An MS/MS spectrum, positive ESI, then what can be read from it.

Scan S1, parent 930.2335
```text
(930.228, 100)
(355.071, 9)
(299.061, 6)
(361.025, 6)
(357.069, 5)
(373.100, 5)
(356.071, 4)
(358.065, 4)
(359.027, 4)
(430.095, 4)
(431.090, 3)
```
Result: Likely siloxane background ion. (p = 0.95). It comes off at 11.4 min.

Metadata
Source given for the study: food metagenome
Instrument: maXis
Study design: Food and beverage samples (tea, coffee, tomato, meat, milk and yogurt) were profiled by untargeted LC-MS/MS as part of a FoodOmics class project. The design is mainly a survey of food types, with some time-course tomato samples.
Material: Green tea
Extract: ethanol
Method: C18 reversed-phase UHPLC, maXis Impact, positive mode
Study: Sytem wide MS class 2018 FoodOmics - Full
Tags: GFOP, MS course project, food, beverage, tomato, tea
